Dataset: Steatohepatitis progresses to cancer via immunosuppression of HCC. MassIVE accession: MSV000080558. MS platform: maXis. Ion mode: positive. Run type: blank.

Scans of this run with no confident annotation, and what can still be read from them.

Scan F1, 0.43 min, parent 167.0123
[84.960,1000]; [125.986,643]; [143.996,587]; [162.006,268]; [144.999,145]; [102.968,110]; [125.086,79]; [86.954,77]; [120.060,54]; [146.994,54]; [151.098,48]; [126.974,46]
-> Reads as inorganic or metal-containing ion.

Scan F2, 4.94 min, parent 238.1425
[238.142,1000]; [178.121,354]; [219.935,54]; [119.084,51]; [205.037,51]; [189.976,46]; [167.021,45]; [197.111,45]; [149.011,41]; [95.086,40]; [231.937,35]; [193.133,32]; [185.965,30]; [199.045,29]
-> Neutral losses: C2H4O2 to 178.121. Fragments with one fitting formula: 95.086 C7H11+. No confident formula. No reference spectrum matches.

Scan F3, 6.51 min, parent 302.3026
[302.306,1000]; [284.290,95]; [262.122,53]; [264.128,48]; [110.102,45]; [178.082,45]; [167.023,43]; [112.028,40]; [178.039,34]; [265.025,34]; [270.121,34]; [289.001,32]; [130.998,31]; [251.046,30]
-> Neutral losses: H2O to 284.290. Best ion formula, uncertain: C18H40NO2+. This scan alone may not settle the call.

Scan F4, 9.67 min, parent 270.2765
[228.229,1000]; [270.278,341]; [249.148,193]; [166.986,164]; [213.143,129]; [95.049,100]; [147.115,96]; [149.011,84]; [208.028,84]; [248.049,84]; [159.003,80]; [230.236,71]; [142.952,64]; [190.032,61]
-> Neutral losses: C3H6 to 228.229. Best ion formula, uncertain: C17H36NO+. This scan alone may not settle the call. Much of the strong signal is not assigned to this ion.

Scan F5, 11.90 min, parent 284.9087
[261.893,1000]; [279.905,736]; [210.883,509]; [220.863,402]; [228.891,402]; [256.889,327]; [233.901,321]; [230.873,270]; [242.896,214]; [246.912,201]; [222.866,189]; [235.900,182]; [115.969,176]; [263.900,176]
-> Neutral losses: C2H2O to 242.896. No confident formula. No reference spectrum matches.

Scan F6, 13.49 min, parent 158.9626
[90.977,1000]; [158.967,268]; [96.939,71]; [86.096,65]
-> Reads as inorganic or metal-containing ion. This scan alone may not settle the call.

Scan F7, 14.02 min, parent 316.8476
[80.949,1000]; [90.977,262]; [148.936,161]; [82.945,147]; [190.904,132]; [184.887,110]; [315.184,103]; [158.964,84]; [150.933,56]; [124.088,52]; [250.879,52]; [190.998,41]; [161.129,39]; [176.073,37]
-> Reads as inorganic or metal-containing ion.
